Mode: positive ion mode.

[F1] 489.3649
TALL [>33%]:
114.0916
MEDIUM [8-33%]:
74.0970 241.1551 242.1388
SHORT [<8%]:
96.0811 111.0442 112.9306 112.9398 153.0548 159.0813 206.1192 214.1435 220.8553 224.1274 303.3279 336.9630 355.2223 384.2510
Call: Fragments with one fitting formula: 114.0916 C6H12NO+, 74.0970 C4H12N+. Tentative formulas, best first: C24H49N4O6+ (73% of fragment height). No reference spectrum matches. It comes off at 3.6 min.

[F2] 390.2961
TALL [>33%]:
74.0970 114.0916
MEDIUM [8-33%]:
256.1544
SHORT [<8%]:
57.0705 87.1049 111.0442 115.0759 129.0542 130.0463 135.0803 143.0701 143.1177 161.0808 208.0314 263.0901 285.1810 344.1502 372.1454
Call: Ion formula probably C19H40N3O5+. Another ion of the same compound would help confirm this. It comes off at 3.8 min.
Peak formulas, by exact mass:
- 143.1177 C7H15N2O+
- 143.0701 C7H11O3+
- 114.0916 C6H12NO+
- 111.0442 C6H7O2+
- 74.0970 C4H12N+

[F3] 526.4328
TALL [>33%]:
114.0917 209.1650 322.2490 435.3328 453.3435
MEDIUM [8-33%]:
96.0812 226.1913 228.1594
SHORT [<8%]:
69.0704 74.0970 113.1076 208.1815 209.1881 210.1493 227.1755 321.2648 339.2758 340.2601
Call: Fragments with one fitting formula: 114.0917 C6H12NO+, 113.1076 C6H13N2+, 96.0812 C6H10N+, 74.0970 C4H12N+. Formula: undetermined. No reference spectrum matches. It comes off at 3.8 min.

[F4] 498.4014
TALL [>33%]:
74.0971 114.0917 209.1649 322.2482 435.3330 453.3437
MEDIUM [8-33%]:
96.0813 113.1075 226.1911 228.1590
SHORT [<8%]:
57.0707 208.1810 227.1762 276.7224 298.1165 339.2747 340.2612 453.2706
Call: Fragments with one fitting formula: 114.0917 C6H12NO+, 113.1075 C6H13N2+, 96.0813 C6H10N+, 74.0971 C4H12N+. Formula: undetermined. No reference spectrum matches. It comes off at 3.8 min.

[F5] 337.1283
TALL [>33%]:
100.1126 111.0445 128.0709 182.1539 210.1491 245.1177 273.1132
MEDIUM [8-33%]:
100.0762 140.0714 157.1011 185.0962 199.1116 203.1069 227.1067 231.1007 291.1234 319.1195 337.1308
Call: Ion formula probably C17H21O7+. It comes off at 3.9 min.
Peak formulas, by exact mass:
- 337.1308 C17H21O7+ (precursor)
- 319.1195 C17H19O6+
- 291.1234 C16H19O5+
- 273.1132 C16H17O4+
- 245.1177 C15H17O3+
- 227.1067 C15H15O2+
- 203.1069 C13H15O2+
- 199.1116 C14H15O+
- 185.0962 C13H13O+
- 157.1011 C12H13+
- 111.0445 C6H7O2+

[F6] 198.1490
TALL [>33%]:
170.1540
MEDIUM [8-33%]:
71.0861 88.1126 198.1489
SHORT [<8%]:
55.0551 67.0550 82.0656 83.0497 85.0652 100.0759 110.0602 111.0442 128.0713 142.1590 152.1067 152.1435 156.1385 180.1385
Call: [M+H-H2O]+ of C11H21NO3; a weak lead is 6-oxo-6-(pentylamino)hexanoic acid, CCCCCNC(=O)CCCCC(=O)O or something close to it. It comes off at 4.0 min.
Peak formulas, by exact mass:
- 198.1489 C11H20NO2+ (precursor)
- 170.1540 C10H20NO+
- 152.1435 C10H18N+
- 88.1126 C5H14N+
- 85.0652 C5H9O+
- 71.0861 C5H11+
Ranked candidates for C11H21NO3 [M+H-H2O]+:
- 6-oxo-6-(pentylamino)hexanoic acid, CCCCCNC(=O)CCCCC(=O)O: 0.36
- 6-(2-methylbutylamino)-6-oxohexanoic acid, CCC(C)CNC(=O)CCCCC(=O)O: 0.16
- 6-(3-methylbutylamino)-6-oxohexanoic acid, CC(C)CCNC(=O)CCCCC(=O)O: 0.05
- none of these: 0.43

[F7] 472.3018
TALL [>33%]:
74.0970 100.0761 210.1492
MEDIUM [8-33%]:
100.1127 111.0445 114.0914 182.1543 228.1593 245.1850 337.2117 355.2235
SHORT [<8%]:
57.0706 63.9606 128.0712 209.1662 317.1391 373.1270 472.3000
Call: C23H42N3O7+; most likely C23H41N3O7 as [M+H]+. No structure assigned. Likely class: Carboxylic acids and derivatives. It comes off at 4.0 min.
Peak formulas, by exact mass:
- 472.3000 C23H42N3O7+ (precursor)
- 355.2235 C18H31N2O5+
- 228.1593 C12H22NO3+
- 210.1492 C12H20NO2+
- 209.1662 C12H21N2O+
- 182.1543 C11H20NO+
- 128.0712 C6H10NO2+
- 114.0914 C6H12NO+
- 111.0445 C6H7O2+
- 100.1127 C6H14N+
- 100.0761 C5H10NO+
- 74.0970 C4H12N+
- 57.0706 C4H9+

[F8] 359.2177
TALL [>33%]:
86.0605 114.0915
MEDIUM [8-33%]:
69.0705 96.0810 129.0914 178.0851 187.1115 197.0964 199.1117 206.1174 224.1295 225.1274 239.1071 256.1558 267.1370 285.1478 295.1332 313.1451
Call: C17H31N2O6+; most likely C17H30N2O6 as [M+H]+. No structure assigned. A better scan would help confirm this. It comes off at 4.0 min.
Peak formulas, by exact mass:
- 256.1558 C13H22NO4+
- 225.1274 C16H17O+
- 224.1295 C12H18NO3+
- 199.1117 C14H15O+
- 197.0964 C14H13O+
- 187.1115 C13H15O+
- 129.0914 C7H13O2+
- 114.0915 C6H12NO+
- 96.0810 C6H10N+
- 86.0605 C4H8NO+
- 69.0705 C5H9+

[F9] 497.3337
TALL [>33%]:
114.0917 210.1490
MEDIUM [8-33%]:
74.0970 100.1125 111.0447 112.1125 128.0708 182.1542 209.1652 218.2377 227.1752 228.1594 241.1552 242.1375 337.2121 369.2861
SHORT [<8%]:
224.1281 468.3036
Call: Fragments with one fitting formula: 128.0708 C6H10NO2+, 114.0917 C6H12NO+, 112.1125 C7H14N+, 111.0447 C6H7O2+, 100.1125 C6H14N+, 74.0970 C4H12N+. Formula: undetermined. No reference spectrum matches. It comes off at 4.2 min.

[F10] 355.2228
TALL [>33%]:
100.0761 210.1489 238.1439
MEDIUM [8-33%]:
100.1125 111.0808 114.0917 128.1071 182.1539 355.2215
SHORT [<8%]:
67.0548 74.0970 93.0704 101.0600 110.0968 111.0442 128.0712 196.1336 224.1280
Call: The ion is C18H31N2O5+. A better scan would help confirm this. It comes off at 4.2 min.
Peak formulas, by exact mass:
- 355.2215 C18H31N2O5+ (precursor)
- 238.1439 C13H20NO3+
- 224.1280 C12H18NO3+
- 210.1489 C12H20NO2+
- 196.1336 C11H18NO2+
- 182.1539 C11H20NO+
- 128.1071 C7H14NO+
- 128.0712 C6H10NO2+
- 114.0917 C6H12NO+
- 111.0808 C7H11O+
- 111.0442 C6H7O2+
- 110.0968 C7H12N+
- 101.0600 C5H9O2+
- 100.1125 C6H14N+
- 100.0761 C5H10NO+
- 93.0704 C7H9+
- 74.0970 C4H12N+
- 67.0548 C5H7+

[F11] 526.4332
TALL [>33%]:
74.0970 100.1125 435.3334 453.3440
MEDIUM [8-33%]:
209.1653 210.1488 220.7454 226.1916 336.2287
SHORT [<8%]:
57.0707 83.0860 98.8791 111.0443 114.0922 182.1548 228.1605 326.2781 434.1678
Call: Fragments with one fitting formula: 100.1125 C6H14N+, 74.0970 C4H12N+. Formula: undetermined. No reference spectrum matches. It comes off at 4.2 min.

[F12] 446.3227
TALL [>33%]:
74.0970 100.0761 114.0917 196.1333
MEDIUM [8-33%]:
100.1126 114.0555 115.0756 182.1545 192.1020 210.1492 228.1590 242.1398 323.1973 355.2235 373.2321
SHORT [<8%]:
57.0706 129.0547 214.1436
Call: C22H44N3O6+; most likely C22H40N2O6 as [M+NH4]+. No structure assigned. Likely class: Fatty Acyls. A better scan would help confirm this. It comes off at 4.3 min.
Peak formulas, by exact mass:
- 242.1398 C12H20NO4+
- 214.1436 C11H20NO3+
- 210.1492 C12H20NO2+
- 196.1333 C11H18NO2+
- 192.1020 C11H14NO2+
- 182.1545 C11H20NO+
- 129.0547 C6H9O3+
- 115.0756 C6H11O2+
- 114.0917 C6H12NO+
- 114.0555 C5H8NO2+
- 100.1126 C6H14N+
- 100.0761 C5H10NO+
- 74.0970 C4H12N+
- 57.0706 C4H9+

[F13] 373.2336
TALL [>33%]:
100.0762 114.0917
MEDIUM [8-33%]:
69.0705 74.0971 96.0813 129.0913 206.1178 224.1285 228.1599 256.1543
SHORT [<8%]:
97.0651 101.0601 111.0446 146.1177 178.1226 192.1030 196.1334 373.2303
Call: [M+H]+ of C18H32N2O6; a weak lead is O=C(O)CCCCNC(=O)CCCCCCC(=O)NCCCCC(=O)O or something close to it. It comes off at 4.4 min.
Peak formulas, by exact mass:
- 373.2303 C18H33N2O6+ (precursor)
- 256.1543 C13H22NO4+
- 228.1599 C12H22NO3+
- 224.1285 C12H18NO3+
- 192.1030 C11H14NO2+
- 178.1226 C11H16NO+
- 146.1177 C7H16NO2+
- 129.0913 C7H13O2+
- 114.0917 C6H12NO+
- 101.0601 C5H9O2+
- 100.0762 C5H10NO+
- 97.0651 C6H9O+
- 96.0813 C6H10N+
- 74.0971 C4H12N+
- 69.0705 C5H9+

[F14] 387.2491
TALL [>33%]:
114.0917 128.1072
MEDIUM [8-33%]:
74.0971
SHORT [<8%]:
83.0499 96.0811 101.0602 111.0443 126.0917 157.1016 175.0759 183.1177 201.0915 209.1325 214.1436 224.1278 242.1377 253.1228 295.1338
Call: Ion formula probably C19H35N2O6+. It comes off at 4.4 min.
Peak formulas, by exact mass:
- 214.1436 C11H20NO3+
- 128.1072 C7H14NO+
- 114.0917 C6H12NO+
- 96.0811 C6H10N+
- 74.0971 C4H12N+

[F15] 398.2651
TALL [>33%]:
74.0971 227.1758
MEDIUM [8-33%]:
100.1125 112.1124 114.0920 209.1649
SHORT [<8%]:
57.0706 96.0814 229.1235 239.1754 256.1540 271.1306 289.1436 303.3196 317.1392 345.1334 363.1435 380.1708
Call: Ion formula probably C20H36N3O5+. A better scan would help confirm this. It comes off at 4.5 min.
Peak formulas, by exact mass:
- 239.1754 C13H23N2O2+
- 227.1758 C12H23N2O2+
- 209.1649 C12H21N2O+
- 114.0920 C6H12NO+
- 112.1124 C7H14N+
- 100.1125 C6H14N+
- 96.0814 C6H10N+
- 74.0971 C4H12N+
- 57.0706 C4H9+

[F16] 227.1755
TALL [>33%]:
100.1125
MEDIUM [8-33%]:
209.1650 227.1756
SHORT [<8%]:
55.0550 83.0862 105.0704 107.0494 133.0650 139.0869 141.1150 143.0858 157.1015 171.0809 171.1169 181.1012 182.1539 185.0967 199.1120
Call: Tentatively 1,8-diazacyclotetradecane-2,7-dione, O=C1CCCCC(=O)NCCCCCCN1 (C12H22N2O2, [M+H]+). It comes off at 4.5 min.
Peak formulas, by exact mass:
- 227.1756 C12H23N2O2+ (precursor)
- 209.1650 C12H21N2O+
- 100.1125 C6H14N+
- 83.0862 C6H11+
- 55.0550 C4H7+
Ranked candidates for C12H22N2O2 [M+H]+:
- 1,8-diazacyclotetradecane-2,7-dione, O=C1CCCCC(=O)NCCCCCCN1: 0.63
- none of these: 0.37

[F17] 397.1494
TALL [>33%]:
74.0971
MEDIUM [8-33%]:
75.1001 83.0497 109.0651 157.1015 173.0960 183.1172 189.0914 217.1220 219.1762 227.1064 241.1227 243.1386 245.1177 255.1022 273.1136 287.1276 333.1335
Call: C19H25O9+; most likely C19H24O9 as [M+H]+. No structure assigned. It comes off at 4.5 min.
Peak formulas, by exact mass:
- 333.1335 C18H21O6+
- 273.1136 C16H17O4+
- 255.1022 C16H15O3+
- 245.1177 C15H17O3+
- 243.1386 C16H19O2+
- 241.1227 C16H17O2+
- 189.0914 C12H13O2+
- 183.1172 C14H15+
- 173.0960 C12H13O+
- 157.1015 C12H13+
- 109.0651 C7H9O+
- 83.0497 C5H7O+
Ranked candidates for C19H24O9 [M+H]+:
- Hirsutolide, CC(=O)OCC1=C2C(=CC3(C)CCC(O)(O3)C(C)(O)CC2OC(C)=O)OC1=O: 0.09
- CC1=CC2OC3C(OC(=O)CCC(=O)O)CC(C)(C34CO4)C2(CO)C(O)C1=O: 0.08
- none of these: 0.83

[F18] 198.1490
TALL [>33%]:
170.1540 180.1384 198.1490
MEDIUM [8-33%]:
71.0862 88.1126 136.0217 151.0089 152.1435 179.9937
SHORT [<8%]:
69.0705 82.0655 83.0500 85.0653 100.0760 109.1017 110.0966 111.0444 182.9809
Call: [M+H-H2O]+ of C11H21NO3; a weak lead is 6-oxo-6-(pentylamino)hexanoic acid, CCCCCNC(=O)CCCCC(=O)O or something close to it. It comes off at 4.7 min.
Peak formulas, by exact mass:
- 198.1490 C11H20NO2+ (precursor)
- 180.1384 C11H18NO+
- 170.1540 C10H20NO+
- 152.1435 C10H18N+
- 110.0966 C7H12N+
- 88.1126 C5H14N+
- 85.0653 C5H9O+
- 71.0862 C5H11+
Ranked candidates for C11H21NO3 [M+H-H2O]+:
- 6-oxo-6-(pentylamino)hexanoic acid, CCCCCNC(=O)CCCCC(=O)O: 0.34
- 6-(2-methylbutylamino)-6-oxohexanoic acid, CCC(C)CNC(=O)CCCCC(=O)O: 0.16
- 6-(3-methylbutylamino)-6-oxohexanoic acid, CC(C)CCNC(=O)CCCCC(=O)O: 0.05
- none of these: 0.45

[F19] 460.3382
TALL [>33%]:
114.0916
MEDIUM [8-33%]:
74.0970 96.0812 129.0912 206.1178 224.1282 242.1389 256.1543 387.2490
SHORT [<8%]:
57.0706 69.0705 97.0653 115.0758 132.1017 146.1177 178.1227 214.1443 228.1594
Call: Ion formula probably C23H46N3O6+. It comes off at 4.8 min.
Peak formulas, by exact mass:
- 256.1543 C13H22NO4+
- 242.1389 C12H20NO4+
- 228.1594 C12H22NO3+
- 224.1282 C12H18NO3+
- 206.1178 C12H16NO2+
- 129.0912 C7H13O2+
- 114.0916 C6H12NO+
- 96.0812 C6H10N+
- 74.0970 C4H12N+
- 69.0705 C5H9+

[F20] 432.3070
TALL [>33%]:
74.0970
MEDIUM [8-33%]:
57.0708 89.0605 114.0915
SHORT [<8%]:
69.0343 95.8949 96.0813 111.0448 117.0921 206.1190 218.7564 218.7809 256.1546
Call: Tentative formulas, best first: C21H42N3O6+ (60% of fragment height). If right, neutral C21H41N3O6, [M+H]+. Under C21H42N3O6+: fragments: 256.1546 C13H22NO4+, 206.1190 C12H16NO2+, 114.0915 C6H12NO+, 111.0448 C6H7O2+, 96.0813 C6H10N+, 74.0970 C4H12N+, 69.0343 C4H5O+, 57.0708 C4H9+. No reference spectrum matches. It comes off at 4.8 min.

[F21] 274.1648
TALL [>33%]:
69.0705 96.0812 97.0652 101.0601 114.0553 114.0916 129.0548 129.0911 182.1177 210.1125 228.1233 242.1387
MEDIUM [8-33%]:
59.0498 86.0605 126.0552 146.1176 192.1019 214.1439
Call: [M+H]+ of C13H23NO5; a weak lead is 6-[(6-methoxy-6-oxohexyl)amino]-6-oxohexanoic acid, COC(=O)CCCCCNC(=O)CCCCC(=O)O or something close to it. Likely class: Fatty Acyls. It comes off at 4.9 min.
Peak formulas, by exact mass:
- 242.1387 C12H20NO4+
- 228.1233 C11H18NO4+
- 214.1439 C11H20NO3+
- 210.1125 C11H16NO3+
- 192.1019 C11H14NO2+
- 182.1177 C10H16NO2+
- 146.1176 C7H16NO2+
- 129.0911 C7H13O2+
- 129.0548 C6H9O3+
- 126.0552 C6H8NO2+
- 114.0916 C6H12NO+
- 114.0553 C5H8NO2+
- 101.0601 C5H9O2+
- 97.0652 C6H9O+
- 96.0812 C6H10N+
- 86.0605 C4H8NO+
- 69.0705 C5H9+
- 59.0498 C3H7O+
Ranked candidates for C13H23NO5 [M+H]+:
- COC(=O)CCCCCNC(=O)CCCC(=O)OC (in silico): 0.11
- 6-[(6-methoxy-6-oxohexyl)amino]-6-oxohexanoic acid, COC(=O)CCCCCNC(=O)CCCCC(=O)O: 0.04
- none of these: 0.85

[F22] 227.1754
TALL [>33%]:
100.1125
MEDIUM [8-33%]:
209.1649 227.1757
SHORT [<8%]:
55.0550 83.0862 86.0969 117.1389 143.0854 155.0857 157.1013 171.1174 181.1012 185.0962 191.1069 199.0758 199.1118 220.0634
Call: Tentatively 1,8-diazacyclotetradecane-2,7-dione, O=C1CCCCC(=O)NCCCCCCN1 (C12H22N2O2, [M+H]+). It comes off at 4.9 min.
Peak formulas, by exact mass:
- 227.1757 C12H23N2O2+ (precursor)
- 209.1649 C12H21N2O+
- 100.1125 C6H14N+
- 83.0862 C6H11+
- 55.0550 C4H7+
Ranked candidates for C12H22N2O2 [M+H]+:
- 1,8-diazacyclotetradecane-2,7-dione, O=C1CCCCC(=O)NCCCCCCN1: 0.63
- none of these: 0.37

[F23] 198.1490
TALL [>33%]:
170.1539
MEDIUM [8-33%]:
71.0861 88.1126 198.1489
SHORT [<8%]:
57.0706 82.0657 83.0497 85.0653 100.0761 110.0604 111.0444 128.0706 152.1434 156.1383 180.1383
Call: [M+H-H2O]+ of C11H21NO3; a weak lead is 6-oxo-6-(pentylamino)hexanoic acid, CCCCCNC(=O)CCCCC(=O)O or something close to it. It comes off at 4.9 min.
Peak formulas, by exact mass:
- 198.1489 C11H20NO2+ (precursor)
- 170.1539 C10H20NO+
- 152.1434 C10H18N+
- 88.1126 C5H14N+
- 85.0653 C5H9O+
- 71.0861 C5H11+
Ranked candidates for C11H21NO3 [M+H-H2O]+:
- 6-oxo-6-(pentylamino)hexanoic acid, CCCCCNC(=O)CCCCC(=O)O: 0.36
- 6-(2-methylbutylamino)-6-oxohexanoic acid, CCC(C)CNC(=O)CCCCC(=O)O: 0.16
- 6-(3-methylbutylamino)-6-oxohexanoic acid, CC(C)CCNC(=O)CCCCC(=O)O: 0.05
- none of these: 0.43

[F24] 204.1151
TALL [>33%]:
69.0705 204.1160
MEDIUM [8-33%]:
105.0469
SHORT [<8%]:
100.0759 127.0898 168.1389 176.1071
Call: Ion formula probably C10H19ClNO+. Possibly formed in the source. It comes off at 4.9 min.
Peak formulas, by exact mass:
- 204.1160 C10H19ClNO+ (precursor)
- 168.1389 C10H18NO+
- 105.0469 C5H10Cl+
- 69.0705 C5H9+

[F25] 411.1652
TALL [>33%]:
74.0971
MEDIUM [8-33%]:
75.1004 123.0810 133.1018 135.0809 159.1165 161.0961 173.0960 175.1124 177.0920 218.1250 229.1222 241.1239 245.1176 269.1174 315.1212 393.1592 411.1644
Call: Ion formula probably C20H27O9+. It comes off at 5.0 min.
Peak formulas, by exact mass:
- 411.1644 C20H27O9+ (precursor)
- 269.1174 C17H17O3+
- 245.1176 C15H17O3+
- 241.1239 C16H17O2+
- 229.1222 C15H17O2+
- 177.0920 C11H13O2+
- 175.1124 C12H15O+
- 173.0960 C12H13O+
- 161.0961 C11H13O+
- 159.1165 C12H15+
- 135.0809 C9H11O+
- 133.1018 C10H13+
- 123.0810 C8H11O+

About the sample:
Source given for the study: environmental samples
Acquired on: Q Exactive HF
Study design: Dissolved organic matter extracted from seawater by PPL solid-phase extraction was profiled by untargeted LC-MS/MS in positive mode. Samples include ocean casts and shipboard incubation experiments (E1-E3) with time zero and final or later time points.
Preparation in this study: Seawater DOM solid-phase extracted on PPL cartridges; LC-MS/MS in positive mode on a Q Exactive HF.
This injection: method: LC-MS/MS positive mode, Q Exactive HF; extract: PPL solid-phase extraction; material: seawater dissolved organic matter; setting: incubation experiment E2
Data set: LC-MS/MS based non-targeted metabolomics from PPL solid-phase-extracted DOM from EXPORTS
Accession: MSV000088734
